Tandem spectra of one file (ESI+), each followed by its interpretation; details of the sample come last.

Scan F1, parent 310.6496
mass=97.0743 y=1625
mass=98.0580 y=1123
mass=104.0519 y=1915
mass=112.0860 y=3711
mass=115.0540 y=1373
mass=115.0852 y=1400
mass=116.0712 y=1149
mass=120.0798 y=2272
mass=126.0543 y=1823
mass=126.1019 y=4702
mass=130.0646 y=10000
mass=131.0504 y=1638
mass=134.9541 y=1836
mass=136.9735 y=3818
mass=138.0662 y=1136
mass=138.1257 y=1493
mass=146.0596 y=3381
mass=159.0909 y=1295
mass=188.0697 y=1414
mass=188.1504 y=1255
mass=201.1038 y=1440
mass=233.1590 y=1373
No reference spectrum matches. No confident formula. Elutes at 4.4 min.

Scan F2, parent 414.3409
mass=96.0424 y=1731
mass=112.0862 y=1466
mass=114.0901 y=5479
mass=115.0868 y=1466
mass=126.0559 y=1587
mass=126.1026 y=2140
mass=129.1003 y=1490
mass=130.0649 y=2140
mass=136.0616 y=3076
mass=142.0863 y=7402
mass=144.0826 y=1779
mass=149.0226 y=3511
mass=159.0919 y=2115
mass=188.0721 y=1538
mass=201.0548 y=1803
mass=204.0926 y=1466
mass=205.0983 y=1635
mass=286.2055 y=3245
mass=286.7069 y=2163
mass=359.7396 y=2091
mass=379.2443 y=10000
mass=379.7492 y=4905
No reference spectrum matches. No confident formula. Small ions: 126.0559 C6H8NO2+, 115.0868 C5H11N2O+. Elutes at 4.8 min.

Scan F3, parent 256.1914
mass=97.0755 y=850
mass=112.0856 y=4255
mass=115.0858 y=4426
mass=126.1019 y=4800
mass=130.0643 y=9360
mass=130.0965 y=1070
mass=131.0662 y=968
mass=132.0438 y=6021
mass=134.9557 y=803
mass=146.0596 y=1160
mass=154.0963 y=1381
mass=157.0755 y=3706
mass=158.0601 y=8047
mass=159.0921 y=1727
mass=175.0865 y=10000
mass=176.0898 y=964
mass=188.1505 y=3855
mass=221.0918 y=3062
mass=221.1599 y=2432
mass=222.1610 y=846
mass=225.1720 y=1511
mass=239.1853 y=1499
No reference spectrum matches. No confident formula. Elutes at 4.4 min.

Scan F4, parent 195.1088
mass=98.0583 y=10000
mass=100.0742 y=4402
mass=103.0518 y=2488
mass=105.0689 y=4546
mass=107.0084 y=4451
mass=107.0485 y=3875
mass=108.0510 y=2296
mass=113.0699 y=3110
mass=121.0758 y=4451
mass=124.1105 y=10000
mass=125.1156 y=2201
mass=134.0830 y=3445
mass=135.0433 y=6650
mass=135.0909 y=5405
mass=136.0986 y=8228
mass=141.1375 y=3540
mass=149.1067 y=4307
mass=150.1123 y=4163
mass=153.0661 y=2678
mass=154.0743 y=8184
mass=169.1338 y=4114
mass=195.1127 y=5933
Possibly a dimer of the ion at 98.0583. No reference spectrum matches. No confident formula. Elutes at 4.9 min.

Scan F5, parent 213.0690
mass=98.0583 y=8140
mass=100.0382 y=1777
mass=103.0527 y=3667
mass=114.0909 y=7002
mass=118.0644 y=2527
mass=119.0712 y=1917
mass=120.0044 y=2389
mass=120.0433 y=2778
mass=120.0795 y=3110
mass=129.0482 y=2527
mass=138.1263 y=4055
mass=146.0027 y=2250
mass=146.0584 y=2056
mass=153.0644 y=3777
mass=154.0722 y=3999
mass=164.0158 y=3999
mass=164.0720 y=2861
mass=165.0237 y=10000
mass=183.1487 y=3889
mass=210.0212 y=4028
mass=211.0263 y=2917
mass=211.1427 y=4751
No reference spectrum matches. Tentative formulas, best first: C9H13N2O2S+ (score 0.39, explains 63%). Elutes at 4.3 min.

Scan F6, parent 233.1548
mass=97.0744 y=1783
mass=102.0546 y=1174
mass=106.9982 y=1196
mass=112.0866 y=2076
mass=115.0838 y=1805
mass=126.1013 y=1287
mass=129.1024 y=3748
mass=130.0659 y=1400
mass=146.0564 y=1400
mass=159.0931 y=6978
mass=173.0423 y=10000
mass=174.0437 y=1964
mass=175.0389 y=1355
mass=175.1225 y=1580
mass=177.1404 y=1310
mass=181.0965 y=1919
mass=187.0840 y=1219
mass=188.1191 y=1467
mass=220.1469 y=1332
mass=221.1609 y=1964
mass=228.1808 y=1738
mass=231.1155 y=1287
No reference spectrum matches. No confident formula. Elutes at 4.4 min.

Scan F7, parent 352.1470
mass=128.1065 y=1416 assignment=C7H14NO+
mass=129.1080 y=1011
mass=132.1009 y=2510 assignment=C6H14NO2+
mass=133.1042 y=1078
mass=147.0910 y=10000 assignment=C9H11N2+
mass=159.0917 y=7563 assignment=C10H11N2+
mass=173.0714 y=4998 assignment=C10H9N2O+
mass=173.1073 y=9468 assignment=C11H13N2+
mass=174.1111 y=1571
mass=175.0872 y=1469 assignment=C10H11N2O+
mass=185.1073 y=1808 assignment=C12H13N2+
mass=189.1019 y=1130 assignment=C11H13N2O+
mass=201.0660 y=3274 assignment=C11H9N2O2+
mass=203.1178 y=1013 assignment=C12H15N2O+
mass=218.0927 y=3059
mass=219.0772 y=1453
mass=245.1284 y=1028 assignment=C14H17N2O2+
mass=263.1391 y=1495 assignment=C14H19N2O3+ (C2H3NO3 lost)
mass=291.1331 y=2164 assignment=C15H19N2O4+ (CH3NO2 lost)
mass=317.1140 y=1791 assignment=C16H17N2O5+ (H2O + NH3 lost)
mass=335.1235 y=1821 assignment=C16H19N2O6+ (NH3 lost)
mass=352.1501 y=4431 assignment=C16H22N3O6+ precursor
[M+H]+ of C16H21N3O6; best candidate, uncertain: Cc1cc2nc(C(N)=O)c(=O)n(CC(O)C(O)C(O)CO)c2cc1C. Confidence 0.60. Elutes at 4.2 min.
Possible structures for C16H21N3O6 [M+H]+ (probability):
  Cc1cc2nc(C(N)=O)c(=O)n(CC(O)C(O)C(O)CO)c2cc1C, p=0.60
  Cc1ccc2nc(C(N)=O)c(=O)n(CC(O)C(O)C(O)CO)c2c1C, p=0.08
  not listed, p=0.32

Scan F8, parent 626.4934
mass=97.0262 y=544
mass=136.0600 y=1328
mass=142.0846 y=403
mass=185.1648 y=855 assignment=C10H21N2O+
mass=196.1329 y=1993 assignment=C11H18NO2+
mass=213.1595 y=1604 assignment=C11H21N2O2+
mass=245.1290 y=438
mass=253.1657 y=403
mass=271.1800 y=685 assignment=C17H23N2O+
mass=286.2062 y=657
mass=299.1693 y=919 assignment=C13H23N4O4+
mass=326.2439 y=10000
mass=327.2472 y=1533
mass=348.0679 y=756
mass=379.2438 y=5117 assignment=C22H35O5+
mass=379.7467 y=1951
mass=380.2505 y=792 assignment=C20H34N3O4+
mass=439.3276 y=6069 assignment=C23H43N4O4+
mass=440.3306 y=2445
mass=441.3382 y=424
mass=484.2327 y=474
mass=626.4886 y=403 assignment=C32H64N7O5+ precursor
Likely formula C32H63N7O5 ([M+H]+, ion C32H64N7O5+). Confidence 0.72. Elutes at 4.8 min.

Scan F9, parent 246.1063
mass=95.0589 y=668
mass=97.0748 y=892
mass=99.0904 y=887
mass=103.0533 y=990 assignment=C8H7+
mass=112.0857 y=1997
mass=115.0534 y=3171 assignment=C9H7+
mass=115.0856 y=1044
mass=117.0564 y=1318
mass=118.0642 y=2715 assignment=C8H8N+
mass=126.1017 y=2539
mass=130.0645 y=10000 assignment=C9H8N+
mass=131.0685 y=918
mass=132.0798 y=2666 assignment=C9H10N+
mass=142.0645 y=1962 assignment=C10H8N+
mass=143.0716 y=1046
mass=144.0796 y=1038 assignment=C10H10N+
mass=146.0596 y=2345 assignment=C9H8NO+
mass=154.0964 y=957
mass=159.0918 y=2216
mass=170.0602 y=2749
mass=188.0705 y=1943
mass=188.1507 y=1039
Best ion formula, uncertain: C12H17NNaO3+. This ion alone may not settle the call. Confidence 0.65. Elutes at 4.4 min.

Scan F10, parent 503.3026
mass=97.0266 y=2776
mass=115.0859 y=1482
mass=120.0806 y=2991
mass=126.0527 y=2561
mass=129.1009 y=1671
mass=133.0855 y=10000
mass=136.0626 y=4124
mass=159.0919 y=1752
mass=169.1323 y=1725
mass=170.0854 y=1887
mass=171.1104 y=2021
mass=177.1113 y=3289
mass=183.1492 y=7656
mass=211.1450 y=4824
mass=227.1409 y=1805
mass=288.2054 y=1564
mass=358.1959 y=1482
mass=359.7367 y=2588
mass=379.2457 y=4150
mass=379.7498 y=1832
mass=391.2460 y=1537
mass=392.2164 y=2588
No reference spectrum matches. No confident formula. Small ions: 115.0859 C5H11N2O+. Elutes at 4.9 min.

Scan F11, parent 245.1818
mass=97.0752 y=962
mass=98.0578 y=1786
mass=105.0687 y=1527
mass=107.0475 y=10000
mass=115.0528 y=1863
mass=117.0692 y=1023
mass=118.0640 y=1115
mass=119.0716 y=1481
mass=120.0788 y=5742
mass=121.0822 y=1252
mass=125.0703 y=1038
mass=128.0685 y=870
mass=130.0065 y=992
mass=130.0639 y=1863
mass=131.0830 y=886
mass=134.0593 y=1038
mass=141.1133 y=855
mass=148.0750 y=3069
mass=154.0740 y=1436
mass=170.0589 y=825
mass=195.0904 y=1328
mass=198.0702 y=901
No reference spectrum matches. Tentative formulas, best first: C12H25N2O3+ (score 0.08, explains 73%). Elutes at 4.2 min.

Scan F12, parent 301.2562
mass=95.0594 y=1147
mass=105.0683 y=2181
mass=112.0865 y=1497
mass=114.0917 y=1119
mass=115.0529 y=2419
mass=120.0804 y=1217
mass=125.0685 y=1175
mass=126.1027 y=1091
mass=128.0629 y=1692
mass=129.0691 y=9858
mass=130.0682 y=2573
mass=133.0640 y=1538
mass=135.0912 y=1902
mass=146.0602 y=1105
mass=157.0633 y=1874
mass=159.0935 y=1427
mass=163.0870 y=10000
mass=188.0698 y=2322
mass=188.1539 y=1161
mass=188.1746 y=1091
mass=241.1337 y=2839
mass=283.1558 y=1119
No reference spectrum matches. No confident formula. Elutes at 4.8 min.

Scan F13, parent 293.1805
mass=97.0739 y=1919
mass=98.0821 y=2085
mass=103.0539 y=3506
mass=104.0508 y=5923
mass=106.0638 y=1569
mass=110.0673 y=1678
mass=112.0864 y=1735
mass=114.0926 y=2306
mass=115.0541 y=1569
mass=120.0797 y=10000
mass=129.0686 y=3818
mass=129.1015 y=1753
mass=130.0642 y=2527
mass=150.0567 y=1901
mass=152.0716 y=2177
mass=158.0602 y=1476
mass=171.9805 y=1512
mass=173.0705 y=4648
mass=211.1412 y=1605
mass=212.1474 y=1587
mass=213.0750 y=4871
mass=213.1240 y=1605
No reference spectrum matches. No confident formula. Elutes at 4.3 min.

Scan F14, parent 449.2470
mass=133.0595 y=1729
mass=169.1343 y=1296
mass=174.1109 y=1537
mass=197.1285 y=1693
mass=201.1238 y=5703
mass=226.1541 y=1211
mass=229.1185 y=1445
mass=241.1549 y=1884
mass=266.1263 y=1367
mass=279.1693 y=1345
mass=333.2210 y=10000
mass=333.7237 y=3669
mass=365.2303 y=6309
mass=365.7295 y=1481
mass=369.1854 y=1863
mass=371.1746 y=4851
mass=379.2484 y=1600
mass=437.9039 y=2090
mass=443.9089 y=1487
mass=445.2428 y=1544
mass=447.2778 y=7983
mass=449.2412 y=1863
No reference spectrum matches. No confident formula. Small ions: 169.1343 C9H17N2O+. Elutes at 4.1 min.

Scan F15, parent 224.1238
mass=95.0485 y=247
mass=103.0533 y=671 assignment=C8H7+
mass=104.0553 y=278
mass=106.0644 y=822 assignment=C7H8N+
mass=107.0482 y=10000 assignment=C7H7O+
mass=107.0717 y=403
mass=108.0521 y=804
mass=109.0743 y=287
mass=118.0642 y=422 assignment=C8H8N+
mass=119.0726 y=778
mass=120.0801 y=5127 assignment=C8H10N+
mass=121.0647 y=1133 assignment=C8H9O+
mass=121.0832 y=837
mass=134.0598 y=301
mass=134.0949 y=505 assignment=C9H12N+ (C3H6O3 lost)
mass=136.0744 y=259
mass=144.0805 y=339
mass=147.0802 y=491 assignment=C10H11O+ (C2H7NO2 lost)
mass=148.0751 y=1689 assignment=C9H10NO+ (C3H8O2 lost)
mass=149.0818 y=401
mass=162.0907 y=692 assignment=C10H12NO+ (C2H6O2 lost)
mass=177.1376 y=270
Best ion formula, uncertain: C12H18NO3+. A better scan would help confirm this. Confidence 0.71. Elutes at 4.3 min.

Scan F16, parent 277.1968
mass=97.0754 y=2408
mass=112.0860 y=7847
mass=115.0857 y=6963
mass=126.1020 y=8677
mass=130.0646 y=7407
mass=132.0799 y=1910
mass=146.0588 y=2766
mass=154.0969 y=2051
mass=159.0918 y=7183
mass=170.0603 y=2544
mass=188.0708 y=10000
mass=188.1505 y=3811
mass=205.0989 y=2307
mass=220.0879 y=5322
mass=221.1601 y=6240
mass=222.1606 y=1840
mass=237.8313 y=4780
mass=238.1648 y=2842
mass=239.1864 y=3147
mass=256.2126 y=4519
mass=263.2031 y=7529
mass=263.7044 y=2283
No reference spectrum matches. No confident formula. Small ions: 115.0857 C5H11N2O+. Elutes at 4.7 min.

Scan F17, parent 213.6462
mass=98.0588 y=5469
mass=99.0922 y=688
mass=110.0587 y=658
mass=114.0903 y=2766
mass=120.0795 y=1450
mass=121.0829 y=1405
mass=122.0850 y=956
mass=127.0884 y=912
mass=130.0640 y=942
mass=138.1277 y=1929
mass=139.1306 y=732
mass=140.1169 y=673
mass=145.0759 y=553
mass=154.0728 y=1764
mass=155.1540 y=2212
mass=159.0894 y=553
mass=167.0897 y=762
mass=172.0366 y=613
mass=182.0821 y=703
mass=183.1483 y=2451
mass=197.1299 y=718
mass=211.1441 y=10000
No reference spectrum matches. No confident formula. Elutes at 4.6 min.

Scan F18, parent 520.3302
mass=97.0275 y=3547 assignment=C5H5O2+
mass=104.0520 y=4058
mass=112.0857 y=1885
mass=120.0802 y=2284
mass=126.0545 y=4856
mass=130.0632 y=1730
mass=133.0842 y=4568 assignment=C6H13O3+
mass=136.0611 y=10000
mass=144.0653 y=4568
mass=159.0911 y=5811
mass=185.0915 y=2084
mass=196.0559 y=2350
mass=213.0846 y=2328
mass=213.1237 y=4434 assignment=C15H17O+
mass=270.1727 y=1663
mass=288.1821 y=2084
mass=294.1827 y=2195
mass=348.0723 y=1907
mass=359.7405 y=9912
mass=360.2440 y=4080
mass=360.7428 y=1641
mass=379.2441 y=2417
Best ion formula, uncertain: C22H50NO12+. A better scan would help confirm this. Confidence 0.74. Elutes at 4.9 min.

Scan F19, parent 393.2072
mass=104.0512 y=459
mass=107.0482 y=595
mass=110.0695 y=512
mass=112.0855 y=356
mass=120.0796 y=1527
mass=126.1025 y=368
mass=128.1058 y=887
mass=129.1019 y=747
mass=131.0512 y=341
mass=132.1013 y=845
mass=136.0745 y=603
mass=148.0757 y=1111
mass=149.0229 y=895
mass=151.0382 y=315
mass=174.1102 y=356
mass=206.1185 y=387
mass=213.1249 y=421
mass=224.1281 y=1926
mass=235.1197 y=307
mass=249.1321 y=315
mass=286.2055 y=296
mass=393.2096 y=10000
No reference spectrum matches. No confident formula. Elutes at 4.3 min.

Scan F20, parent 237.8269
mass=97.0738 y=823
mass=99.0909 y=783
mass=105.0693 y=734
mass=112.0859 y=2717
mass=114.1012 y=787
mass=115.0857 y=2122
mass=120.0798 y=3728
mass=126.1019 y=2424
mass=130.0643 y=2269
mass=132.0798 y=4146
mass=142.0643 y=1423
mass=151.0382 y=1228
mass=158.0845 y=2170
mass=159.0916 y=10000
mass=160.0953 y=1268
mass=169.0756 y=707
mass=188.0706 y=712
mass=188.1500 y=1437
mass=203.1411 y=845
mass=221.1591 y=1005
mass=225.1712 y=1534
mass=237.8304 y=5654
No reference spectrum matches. No confident formula. Elutes at 4.6 min.

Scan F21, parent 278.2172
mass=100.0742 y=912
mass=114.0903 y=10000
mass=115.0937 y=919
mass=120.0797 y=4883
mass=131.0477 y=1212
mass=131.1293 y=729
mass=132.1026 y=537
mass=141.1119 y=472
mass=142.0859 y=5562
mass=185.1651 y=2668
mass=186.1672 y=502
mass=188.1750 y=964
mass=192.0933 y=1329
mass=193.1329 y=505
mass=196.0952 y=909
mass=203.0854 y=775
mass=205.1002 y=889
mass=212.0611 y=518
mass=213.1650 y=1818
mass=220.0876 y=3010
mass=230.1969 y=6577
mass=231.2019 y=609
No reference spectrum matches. Tentative formulas, best first: C11H28N5O3+ (score 0.10, explains 67%). Small ions: 131.1293 C5H15N4+. Elutes at 4.2 min.

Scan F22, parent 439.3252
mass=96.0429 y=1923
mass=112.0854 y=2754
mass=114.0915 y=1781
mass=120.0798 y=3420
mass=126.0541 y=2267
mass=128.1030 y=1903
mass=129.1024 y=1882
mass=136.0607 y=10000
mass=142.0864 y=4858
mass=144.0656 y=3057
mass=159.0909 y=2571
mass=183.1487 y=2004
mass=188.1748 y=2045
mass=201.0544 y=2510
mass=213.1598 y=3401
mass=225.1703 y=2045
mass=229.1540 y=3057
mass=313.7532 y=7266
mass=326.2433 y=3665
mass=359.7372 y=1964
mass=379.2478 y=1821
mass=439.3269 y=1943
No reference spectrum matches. No confident formula. Elutes at 4.8 min.

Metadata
Source: Photorhabdus or Xenorhabdus
Mass spectrometer: impact
Preparation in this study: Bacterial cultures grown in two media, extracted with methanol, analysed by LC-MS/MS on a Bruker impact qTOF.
Extract: methanol
Method: Bruker impact qTOF LC-MS/MS
Material: bacterial culture extract
Dataset: PhotoXeno Thai screen
